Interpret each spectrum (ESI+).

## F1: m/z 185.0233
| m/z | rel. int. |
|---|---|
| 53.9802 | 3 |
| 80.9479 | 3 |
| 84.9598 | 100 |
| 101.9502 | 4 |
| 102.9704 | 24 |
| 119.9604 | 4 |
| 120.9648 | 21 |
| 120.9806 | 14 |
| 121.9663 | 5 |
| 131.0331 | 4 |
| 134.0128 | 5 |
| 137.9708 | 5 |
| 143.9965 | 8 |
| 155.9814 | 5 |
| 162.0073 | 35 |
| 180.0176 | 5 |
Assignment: Likely inorganic or metal-containing ion. Estimated probability 0.80. Retention time: 412 s.

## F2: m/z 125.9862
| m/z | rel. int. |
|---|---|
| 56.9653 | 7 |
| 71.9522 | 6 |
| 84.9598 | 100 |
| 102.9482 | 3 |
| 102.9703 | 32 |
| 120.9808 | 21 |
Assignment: Likely calcium adduct ion: CaC3H4NO2+. Estimated probability 0.65. Retention time: 413 s.

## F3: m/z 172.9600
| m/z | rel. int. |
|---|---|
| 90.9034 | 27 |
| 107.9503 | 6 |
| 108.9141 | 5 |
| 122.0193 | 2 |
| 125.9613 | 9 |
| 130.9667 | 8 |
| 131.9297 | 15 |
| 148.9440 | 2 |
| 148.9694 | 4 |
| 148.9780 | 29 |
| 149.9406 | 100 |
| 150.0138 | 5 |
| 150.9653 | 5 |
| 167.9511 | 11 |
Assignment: Likely inorganic or metal-containing ion. Estimated probability 0.80. Retention time: 416 s.

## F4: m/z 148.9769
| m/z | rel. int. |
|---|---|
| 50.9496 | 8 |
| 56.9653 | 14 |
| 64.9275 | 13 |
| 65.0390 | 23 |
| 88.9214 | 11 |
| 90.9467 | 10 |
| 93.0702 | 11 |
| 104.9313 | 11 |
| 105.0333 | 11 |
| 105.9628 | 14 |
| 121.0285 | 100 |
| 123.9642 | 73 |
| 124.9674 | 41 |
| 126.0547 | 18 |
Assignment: Likely inorganic or metal-containing ion. Estimated probability 0.80. Retention time: 417 s.

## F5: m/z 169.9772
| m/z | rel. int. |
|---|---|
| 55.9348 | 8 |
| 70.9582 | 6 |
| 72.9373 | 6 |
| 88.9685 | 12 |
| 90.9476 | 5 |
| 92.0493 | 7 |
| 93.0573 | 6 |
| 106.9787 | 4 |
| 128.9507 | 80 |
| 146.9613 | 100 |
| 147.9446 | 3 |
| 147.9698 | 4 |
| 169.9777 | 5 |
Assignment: Likely inorganic or metal-containing ion. Estimated probability 0.80. Retention time: 419 s.

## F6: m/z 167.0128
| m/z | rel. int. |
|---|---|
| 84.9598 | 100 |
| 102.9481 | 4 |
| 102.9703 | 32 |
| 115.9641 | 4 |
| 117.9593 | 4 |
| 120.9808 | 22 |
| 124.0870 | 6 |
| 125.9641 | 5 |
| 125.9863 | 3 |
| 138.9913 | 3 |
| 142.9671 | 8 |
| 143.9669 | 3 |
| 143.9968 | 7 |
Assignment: Likely inorganic or metal-containing ion. Estimated probability 0.80. Retention time: 420 s.

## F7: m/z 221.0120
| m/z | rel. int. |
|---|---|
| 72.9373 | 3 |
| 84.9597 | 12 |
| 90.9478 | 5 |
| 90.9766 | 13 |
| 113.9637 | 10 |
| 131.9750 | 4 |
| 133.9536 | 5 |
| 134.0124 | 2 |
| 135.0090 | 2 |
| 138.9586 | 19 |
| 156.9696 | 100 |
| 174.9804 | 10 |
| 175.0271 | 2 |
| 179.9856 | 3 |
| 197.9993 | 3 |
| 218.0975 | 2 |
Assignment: Likely inorganic or metal-containing ion. Estimated probability 0.80. Retention time: 423 s.

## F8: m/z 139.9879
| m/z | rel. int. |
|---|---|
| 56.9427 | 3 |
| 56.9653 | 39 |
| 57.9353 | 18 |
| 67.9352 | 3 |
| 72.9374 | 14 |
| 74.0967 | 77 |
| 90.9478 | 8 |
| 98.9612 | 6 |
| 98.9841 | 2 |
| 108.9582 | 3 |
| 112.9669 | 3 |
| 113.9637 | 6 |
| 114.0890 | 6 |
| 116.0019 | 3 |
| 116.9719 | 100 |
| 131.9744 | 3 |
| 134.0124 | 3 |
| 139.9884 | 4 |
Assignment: Likely inorganic or metal-containing ion. Estimated probability 0.80. Retention time: 424 s.

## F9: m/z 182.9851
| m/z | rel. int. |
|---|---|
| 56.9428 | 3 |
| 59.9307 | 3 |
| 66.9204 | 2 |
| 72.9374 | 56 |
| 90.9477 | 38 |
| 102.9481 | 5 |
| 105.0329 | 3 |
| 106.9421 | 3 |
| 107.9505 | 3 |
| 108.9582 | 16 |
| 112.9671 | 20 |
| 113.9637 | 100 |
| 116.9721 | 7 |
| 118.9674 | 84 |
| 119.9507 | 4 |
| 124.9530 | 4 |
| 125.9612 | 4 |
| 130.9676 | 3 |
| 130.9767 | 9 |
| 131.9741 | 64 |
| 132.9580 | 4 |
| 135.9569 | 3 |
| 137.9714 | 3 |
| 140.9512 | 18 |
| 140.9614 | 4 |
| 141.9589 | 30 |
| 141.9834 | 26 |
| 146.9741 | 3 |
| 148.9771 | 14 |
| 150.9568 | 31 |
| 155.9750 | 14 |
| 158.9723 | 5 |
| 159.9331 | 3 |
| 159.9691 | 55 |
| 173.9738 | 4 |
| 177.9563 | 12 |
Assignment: Likely inorganic or metal-containing ion. Estimated probability 0.80. Retention time: 427 s.

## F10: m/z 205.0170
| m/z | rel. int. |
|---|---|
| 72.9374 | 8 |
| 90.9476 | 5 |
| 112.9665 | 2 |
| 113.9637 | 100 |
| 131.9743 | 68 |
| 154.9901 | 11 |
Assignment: Likely inorganic or metal-containing ion. Estimated probability 0.80. Retention time: 428 s.

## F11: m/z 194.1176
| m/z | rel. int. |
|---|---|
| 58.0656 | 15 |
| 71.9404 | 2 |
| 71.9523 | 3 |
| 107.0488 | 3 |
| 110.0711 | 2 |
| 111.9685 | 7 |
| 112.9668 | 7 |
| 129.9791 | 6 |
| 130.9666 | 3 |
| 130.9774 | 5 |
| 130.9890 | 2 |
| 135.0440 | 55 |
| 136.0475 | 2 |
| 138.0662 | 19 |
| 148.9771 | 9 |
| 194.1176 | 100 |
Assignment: Mass differences fit C3H9N to 135.0440. Ion C11H16NO2+, likely [M+H]+ of C11H15NO2; structure open. This scan alone may not settle the call. Estimated probability 0.73. Retention time: 430 s.

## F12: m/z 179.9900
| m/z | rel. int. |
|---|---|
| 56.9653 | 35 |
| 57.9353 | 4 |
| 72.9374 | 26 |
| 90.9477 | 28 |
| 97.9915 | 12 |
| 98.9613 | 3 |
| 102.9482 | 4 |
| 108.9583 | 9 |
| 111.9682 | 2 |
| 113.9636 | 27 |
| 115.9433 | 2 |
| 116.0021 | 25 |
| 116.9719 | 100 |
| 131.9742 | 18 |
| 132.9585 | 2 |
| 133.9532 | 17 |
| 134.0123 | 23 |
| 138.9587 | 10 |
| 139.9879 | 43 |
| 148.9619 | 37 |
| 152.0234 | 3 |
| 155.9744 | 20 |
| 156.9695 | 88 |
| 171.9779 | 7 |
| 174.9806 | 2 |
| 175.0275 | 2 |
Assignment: Likely inorganic or metal-containing ion. Estimated probability 0.80. Retention time: 435 s.

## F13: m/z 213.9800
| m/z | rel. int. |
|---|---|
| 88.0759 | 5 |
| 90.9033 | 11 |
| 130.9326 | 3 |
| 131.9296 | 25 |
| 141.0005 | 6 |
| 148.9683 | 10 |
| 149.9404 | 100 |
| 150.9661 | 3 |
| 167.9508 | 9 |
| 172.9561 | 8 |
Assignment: Likely inorganic or metal-containing ion. Estimated probability 0.80. Retention time: 438 s.

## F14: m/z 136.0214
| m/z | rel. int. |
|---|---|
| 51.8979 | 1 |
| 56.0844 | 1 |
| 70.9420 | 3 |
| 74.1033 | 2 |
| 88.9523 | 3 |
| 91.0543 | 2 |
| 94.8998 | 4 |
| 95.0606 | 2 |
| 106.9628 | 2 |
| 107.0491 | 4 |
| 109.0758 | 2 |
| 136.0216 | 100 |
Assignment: Likely inorganic or metal-containing ion. This scan alone may not settle the call. Estimated probability 0.78. Retention time: 440 s.

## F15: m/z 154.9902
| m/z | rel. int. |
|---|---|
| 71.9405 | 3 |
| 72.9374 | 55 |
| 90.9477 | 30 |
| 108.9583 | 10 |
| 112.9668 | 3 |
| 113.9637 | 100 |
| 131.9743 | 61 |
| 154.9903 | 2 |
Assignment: Likely inorganic or metal-containing ion. Estimated probability 0.80. Retention time: 443 s.

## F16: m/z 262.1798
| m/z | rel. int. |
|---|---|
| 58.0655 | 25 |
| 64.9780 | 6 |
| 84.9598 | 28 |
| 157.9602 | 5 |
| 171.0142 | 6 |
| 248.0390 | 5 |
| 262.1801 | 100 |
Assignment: Tentative composition C16H24NO2+. This scan alone may not settle the call. Retention time: 444 s.

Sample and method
Mass spectrometer: Q Exactive
Method: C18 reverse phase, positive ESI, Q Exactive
Run type: standard
Study: ONR Primary Bile acids
